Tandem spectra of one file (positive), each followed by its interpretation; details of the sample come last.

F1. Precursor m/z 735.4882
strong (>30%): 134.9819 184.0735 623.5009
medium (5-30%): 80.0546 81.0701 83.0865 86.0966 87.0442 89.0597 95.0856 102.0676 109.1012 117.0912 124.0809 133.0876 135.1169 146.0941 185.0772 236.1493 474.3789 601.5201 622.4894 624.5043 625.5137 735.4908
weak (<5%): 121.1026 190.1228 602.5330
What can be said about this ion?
By mass alone: 135.1169 C10H15+, 117.0912 C6H13O2+, 109.1012 C8H13+, 95.0856 C7H11+, 89.0597 C4H9O2+, 87.0442 C4H7O2+, 86.0966 C5H12N+, 81.0701 C6H9+. No formula scored well. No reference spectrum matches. Observed at 5.6 min.

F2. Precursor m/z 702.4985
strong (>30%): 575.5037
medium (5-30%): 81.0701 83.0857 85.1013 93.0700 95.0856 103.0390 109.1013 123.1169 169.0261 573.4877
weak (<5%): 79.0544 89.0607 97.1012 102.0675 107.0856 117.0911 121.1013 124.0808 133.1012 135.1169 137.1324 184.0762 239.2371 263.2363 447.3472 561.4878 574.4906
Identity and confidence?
Candidate ion formulas, none certain: C38H74NO6P2+ (100% of fragment height). Assuming C38H74NO6P2+: peaks explained: 123.1169 C9H15+, 121.1013 C9H13+, 117.0911 C6H13O2+, 109.1013 C8H13+, 103.0390 C4H7O3+, 97.1012 C7H13+, 95.0856 C7H11+, 93.0700 C7H9+, 85.1013 C6H13+, 83.0857 C6H11+, 81.0701 C6H9+, 79.0544 C6H7+. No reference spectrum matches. Observed at 5.6 min.

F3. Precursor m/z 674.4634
strong (>30%): 267.1224 [C14H19O5+] 323.1851 [C18H27O5+] 415.1755 471.2377 527.3004
medium (5-30%): 83.0493 [C5H7O+] 101.0597 [C5H9O2+] 107.0491 [C7H7O+ hydroxybenzyl] 149.0598 [C9H9O2+] 161.0811 [C7H13O4+] 163.1118 [C11H15O+] 219.1745 [C15H23O+] 268.1259 324.1886 416.1788 433.1858 [C23H29O8+] 434.1888 472.2410 489.2481 [C27H37O8+] 490.2506 528.3040 545.3112 [C31H45O8+]
weak (<5%): 159.0806 164.1153 205.1219 220.1777 379.2475 [C22H35O5+] 583.3648
Best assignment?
Likely CC(C)(C)c1cc(CCC(=O)OCC(CO)(CO)COC(=O)CCc2cc(C(C)(C)C)c(O)c(C(C)(C)C)c2)cc(C(C)(C)C)c1O (C39H60O8, [M+NH4]+). Likely class: Benzene and substituted derivatives. Observed at 5.6 min.
Candidates for C39H60O8 [M+NH4]+, with the chance of each: CC(C)(C)c1cc(CCC(=O)OCC(CO)(CO)COC(=O)CCc2cc(C(C)(C)C)c(O)c(C(C)(C)C)c2)cc(C(C)(C)C)c1O: 0.76; something else: 0.24

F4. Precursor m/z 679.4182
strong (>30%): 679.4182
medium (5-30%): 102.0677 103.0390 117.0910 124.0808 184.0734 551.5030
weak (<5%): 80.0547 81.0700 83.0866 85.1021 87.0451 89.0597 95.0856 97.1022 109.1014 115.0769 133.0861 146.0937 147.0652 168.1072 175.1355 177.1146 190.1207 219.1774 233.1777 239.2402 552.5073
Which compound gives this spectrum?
By mass alone: 133.0861 C6H13O3+, 117.0910 C6H13O2+, 109.1014 C8H13+, 103.0390 C4H7O3+, 95.0856 C7H11+, 89.0597 C4H9O2+, 81.0700 C6H9+. No formula scored well. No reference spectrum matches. Observed at 5.6 min.

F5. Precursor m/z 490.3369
strong (>30%): 139.0755 [C8H11O2+] 167.0704 [C9H11O3+] 185.0810 [C9H13O4+]
medium (5-30%): 95.0855 [C7H11+] 121.0649 [C8H9O+] 163.0776 173.1325 [C13H17+] 183.0651 [C9H11O4+] 184.0686 186.0845 209.0838 227.0913 [C11H15O5+] 241.1435 [C13H21O4+] 255.2148 265.1478
weak (<5%): 81.0705 93.0707 109.1020 123.0818 137.0608 168.0757 173.1192 181.0875 191.1080 242.1497 267.1252 327.2379 447.3544
Annotation?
Likely formula C25H44O8 ([M+NH4]+, ion C25H48NO8+). Likely class: Carboxylic acids and derivatives. Observed at 5.6 min.

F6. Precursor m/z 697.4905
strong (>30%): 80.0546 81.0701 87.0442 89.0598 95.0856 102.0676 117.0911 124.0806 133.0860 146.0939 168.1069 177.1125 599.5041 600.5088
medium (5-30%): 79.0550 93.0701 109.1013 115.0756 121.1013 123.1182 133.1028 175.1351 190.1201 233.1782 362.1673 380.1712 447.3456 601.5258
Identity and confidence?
By mass alone: 133.0860 C6H13O3+, 121.1013 C9H13+, 117.0911 C6H13O2+, 115.0756 C6H11O2+, 109.1013 C8H13+, 95.0856 C7H11+, 93.0701 C7H9+, 89.0598 C4H9O2+, 87.0442 C4H7O2+, 81.0701 C6H9+, 79.0550 C6H7+. No formula scored well. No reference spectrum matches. Observed at 5.6 min.

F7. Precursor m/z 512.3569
strong (>30%): 98.0601 [C5H8NO+] 182.0812 [C9H12NO3+] 210.0763 [C10H12NO4+] 228.0869 [C10H14NO5+] 238.1437 [C13H20NO3+] 340.2118 [C18H30NO5+] 382.2224 [C20H32NO6+]
medium (5-30%): 85.0293 [C4H5O2+] 89.0598 99.0451 [C5H7O2+] 127.0391 [C6H7O3+] 164.0707 [C9H10NO2+] 193.0524 200.0923 [C9H14NO4+] 200.1282 [C10H18NO3+] 211.0628 [C13H9NO2+•] 211.0827 229.0936 [C10H15NO5+•] 256.2633 [C16H34NO+] 266.1426 270.0964 [C12H16NO6+] 283.2631 [C18H35O2+] 284.1483 [C14H22NO5+] 322.2069 383.2251 400.2397 438.2858 [C24H40NO6+] 452.3369 [C26H46NO5+]
What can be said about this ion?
Ion formula probably C28H50NO7+. A better scan would help confirm this. Observed at 5.7 min.

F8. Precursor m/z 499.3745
strong (>30%): 236.1281 [C13H18NO3+] 254.1385 [C13H20NO4+]
medium (5-30%): 107.0491 [C7H7O+] 162.1278 [C11H16N+] 163.1117 [C11H15O+] 181.1222 [C11H17O2+] 190.1226 [C12H16NO+] 208.1332 [C12H18NO2+] 218.1177 [C13H16NO2+] 237.1313 255.1417 310.2005 [C17H28NO4+]
weak (<5%): 85.0285 121.0648 121.1012 124.1121 145.1012 147.1167 164.1152 180.1383 191.1067 191.1260 209.1172 209.1368 219.1208 311.2039 366.2644 447.3469
Identity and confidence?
Ion formula probably C27H51N2O6+. Observed at 5.7 min.

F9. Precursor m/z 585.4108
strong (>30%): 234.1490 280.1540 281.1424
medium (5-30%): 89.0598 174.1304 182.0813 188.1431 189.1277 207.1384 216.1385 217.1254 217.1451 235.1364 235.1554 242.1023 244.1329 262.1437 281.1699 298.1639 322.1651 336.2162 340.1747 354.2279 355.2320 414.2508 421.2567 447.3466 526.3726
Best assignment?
Candidate ion formulas, none certain: C31H57N2O8+ (88% of fragment height). Assuming C31H57N2O8+: main product ions: 526.3726 C29H52NO7+, 447.3466 C28H47O4+, 421.2567 C19H37N2O8+, 414.2508 C21H36NO7+, 354.2279 C19H32NO5+, 340.1747 C17H26NO6+, 336.2162 C19H30NO4+, 298.1639 C15H24NO5+, 281.1699 C11H25N2O6+, 280.1540 C15H22NO4+, 262.1437 C15H20NO3+, 244.1329 C15H18NO2+, 242.1023 C11H16NO5+, 234.1490 C14H20NO2+, 216.1385 C14H18NO+, 207.1384 C13H19O2+, 189.1277 C13H17O+, 188.1431 C13H18N+, 182.0813 C9H12NO3+. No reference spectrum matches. Observed at 5.7 min.

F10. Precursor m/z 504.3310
strong (>30%): 177.0547 [C10H9O3+]
medium (5-30%): 145.0285 [C9H5O2+] 178.0580 504.3301 [C27H47NNaO6+ (precursor)]
weak (<5%): 117.0348 146.0336 236.1314 254.1425 332.1895 444.3075 447.3552
Best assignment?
Ion formula probably C27H47NNaO6+. A better scan would help confirm this. Observed at 5.7 min.

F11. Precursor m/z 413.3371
strong (>30%): 119.0856 [C9H11+] 210.1126 [C11H16NO3+] 228.1232 [C11H18NO4+]
medium (5-30%): 95.0865 [C7H11+] 109.1013 [C8H13+] 135.0819 136.1122 [C9H14N+] 150.0929 155.1064 [C9H15O2+] 164.1075 [C10H14NO+] 168.1040 182.1177 [C10H16NO2+] 200.1309 211.1191 229.1297 266.1743
weak (<5%): 81.0705 91.0551 93.0705 97.1019 107.0869 121.1021 137.0973 185.0828 192.1044 195.0682 228.1022 267.1802
Identity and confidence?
Ion formula probably C23H45N2O4+. Observed at 5.7 min.

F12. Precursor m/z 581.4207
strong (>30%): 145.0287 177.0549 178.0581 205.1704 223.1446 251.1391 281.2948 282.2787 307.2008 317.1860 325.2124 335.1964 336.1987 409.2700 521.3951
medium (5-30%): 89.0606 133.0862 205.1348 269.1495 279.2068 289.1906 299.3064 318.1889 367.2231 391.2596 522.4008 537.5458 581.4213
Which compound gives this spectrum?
By mass alone: 133.0862 C6H13O3+. No formula scored well. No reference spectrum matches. Observed at 5.7 min.

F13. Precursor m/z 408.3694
strong (>30%): 89.0598 133.0860 195.1226 [C8H19O5+]
medium (5-30%): 85.1013 [C6H13+] 90.0630 107.0704 [C4H11O3+] 151.0965 [C6H15O4+] 177.1122 391.3422 [C22H47O5+] 392.3449
weak (<5%): 81.0708 83.0864 [C6H11+] 95.0864 [C7H11+] 97.1023 99.1176 107.0861 109.1023 111.1178 121.1021 123.1181 125.1337 134.0911 149.1334 196.1289 250.1803 285.2814
Which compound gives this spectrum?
[M+NH4]+ of C22H46O5; a weak lead is 2-[2-[2-(2-tetradecoxyethoxy)ethoxy]ethoxy]ethanol, CCCCCCCCCCCCCCOCCOCCOCCOCCO or something close to it. Likely class: Organooxygen compounds. Observed at 5.7 min.
Candidates for C22H46O5 [M+NH4]+, with the chance of each: 2-[2-[2-(2-tetradecoxyethoxy)ethoxy]ethoxy]ethanol, CCCCCCCCCCCCCCOCCOCCOCCOCCO: 0.69; something else: 0.31

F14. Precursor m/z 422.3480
strong (>30%): 89.0598 133.0859 195.1229 [C8H19O5+] 209.1172 [C12H17O3+] 237.1122
medium (5-30%): 81.0707 [C6H9+] 83.0862 [C6H11+] 85.1020 [C6H13+] 95.0864 [C7H11+] 107.0714 109.1013 [C8H13+] 111.1174 [C8H15+] 119.0868 121.1022 [C9H13+] 123.1180 135.1184 149.1349 151.0976 165.0930 177.1142 177.1663 221.1568 255.1252 293.1791 377.3267 [C21H45O5+] 382.4117
weak (<5%): 137.0973 223.1201
Identity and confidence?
Likely formula C22H44O6 ([M+NH4]+, ion C22H48NO6+). Observed at 5.8 min.
Candidates for C22H44O6 [M+NH4]+, with the chance of each: 2-[2-[2-(2-hydroxyethoxy)ethoxy]ethoxy]ethyl tetradecanoate, CCCCCCCCCCCCCC(=O)OCCOCCOCCOCCO: 0.38; something else: 0.62

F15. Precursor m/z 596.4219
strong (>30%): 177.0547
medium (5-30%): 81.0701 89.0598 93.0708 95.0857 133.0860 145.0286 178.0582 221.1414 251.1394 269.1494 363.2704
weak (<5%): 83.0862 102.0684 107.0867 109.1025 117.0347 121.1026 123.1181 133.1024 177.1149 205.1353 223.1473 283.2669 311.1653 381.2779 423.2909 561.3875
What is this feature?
By mass alone: 133.0860 C6H13O3+, 95.0857 C7H11+, 89.0598 C4H9O2+, 81.0701 C6H9+. No formula scored well. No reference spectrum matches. Observed at 5.8 min.

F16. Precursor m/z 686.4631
strong (>30%): 279.1223 [C15H19O5+] 445.1857 [C24H29O8+] 575.5034
medium (5-30%): 81.0701 [C6H9+] 83.0493 [C5H7O+] 95.0855 [C7H11+] 107.0491 [C7H7O+] 109.1012 [C8H13+] 149.0598 [C9H9O2+] 163.1118 [C11H15O+] 219.1744 [C15H23O+] 280.1256 335.1848 [C19H27O5+] 446.1892 447.3465 [C28H47O4+] 576.5072
weak (<5%): 83.0857 [C6H11+] 85.1013 [C6H13+] 89.0597 93.0699 102.0676 117.0911 123.1168 [C9H15+] 134.9817 169.0260 205.1227 [C13H17O2+] 415.1754 501.2484 [C28H37O8+]
Which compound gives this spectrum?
Ion formula probably C40H64NO8+. Observed at 5.8 min.
Candidates for C40H60O8 [M+NH4]+, with the chance of each: CC(C)(C)c1cc(CCC(=O)OCC2(COC(=O)CCc3cc(C(C)(C)C)c(O)c(C(C)(C)C)c3)COCOC2)cc(C(C)(C)C)c1O (in silico): 0.15; something else: 0.85

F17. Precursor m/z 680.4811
strong (>30%): 439.2035 [C26H32O4P+] 495.2660 [C30H40O4P+] 496.2692 551.3286 [C34H48O4P+] 607.3915 [C38H56O4P+]
medium (5-30%): 95.0856 [C7H11+] 327.0778 [C18H16O4P+] 383.1409 [C22H24O4P+] 384.1447 440.2067 551.5029 552.3322 552.5060 608.3947 663.4537 [C42H64O4P+] 664.4575
weak (<5%): 81.0701 [C6H9+] 83.0856 85.1012 89.0598 102.0675 109.1013 117.0912 146.0937 447.3458 497.2723 553.3340 609.3977
What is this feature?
Likely Tris(2,4-di-tert-butylphenyl)phosphate, CC(C)(C)c1ccc(OP(=O)(Oc2ccc(C(C)(C)C)cc2C(C)(C)C)Oc2ccc(C(C)(C)C)cc2C(C)(C)C)c(C(C)(C)C)c1 (C42H63O4P, [M+NH4]+). Likely class: Organic phosphoric acids and derivatives. Observed at 5.8 min.
Candidates for C42H63O4P [M+NH4]+, with the chance of each: Tris(2,4-di-tert-butylphenyl)phosphate, CC(C)(C)c1ccc(OP(=O)(Oc2ccc(C(C)(C)C)cc2C(C)(C)C)Oc2ccc(C(C)(C)C)cc2C(C)(C)C)c(C(C)(C)C)c1: 0.83; something else: 0.17

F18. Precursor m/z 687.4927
strong (>30%): 81.0700 [C6H9+] 95.0856 [C7H11+] 575.5036 [C37H67O4+] 576.5069
medium (5-30%): 80.0546 83.0857 [C6H11+] 85.1013 [C6H13+] 87.0442 [C4H7O2+] 89.0598 93.0700 [C7H9+] 97.1013 [C7H13+] 102.0676 109.1012 [C8H13+] 117.0910 [C6H13O2+] 121.1013 [C9H13+] 123.1169 [C9H15+] 124.0808 133.0860 146.0937 168.1092 169.0262 [C4H10O5P+] 175.1355 177.1122 279.1222 [C15H19O5+] 313.2727 [C19H37O3+] 447.3464 [C28H47O4+] 577.5135 687.4825
Identity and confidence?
Likely formula C38H71O8P ([M+H]+, ion C38H72O8P+). Likely class: Glycerophospholipids. Observed at 5.8 min.
Candidates for C38H71O8P [M+H]+, with the chance of each: CCCCCC=CCC=CCCCCCCCC(=O)OC(COC(=O)CCCCCCCCCCCCCCC)COP(=O)(O)OC: 0.21; CCCCCCCC=CCCCCCCCC(=O)OCC(COP(=O)(O)OC)OC(=O)CCCCCCCC=CCCCCCCC: 0.05; something else: 0.74

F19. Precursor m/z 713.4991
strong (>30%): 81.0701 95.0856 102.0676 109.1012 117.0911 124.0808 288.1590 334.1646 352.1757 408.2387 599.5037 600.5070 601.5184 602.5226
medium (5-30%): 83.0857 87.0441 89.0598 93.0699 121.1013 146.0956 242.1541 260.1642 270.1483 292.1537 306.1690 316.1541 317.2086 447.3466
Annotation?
By mass alone: 121.1013 C9H13+, 117.0911 C6H13O2+, 109.1012 C8H13+, 95.0856 C7H11+, 93.0699 C7H9+, 89.0598 C4H9O2+, 87.0441 C4H7O2+, 83.0857 C6H11+, 81.0701 C6H9+. No formula scored well. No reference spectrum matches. Observed at 5.8 min.

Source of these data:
Organism or sample type: Zea mays
Mass spectrometer: Q-Exactive
Preparation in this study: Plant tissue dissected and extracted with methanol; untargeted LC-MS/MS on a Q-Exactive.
Treatment: untreated control
Material: corn plant tissue
Extract: methanol
Data set: Corn-Bacillus Interaction V
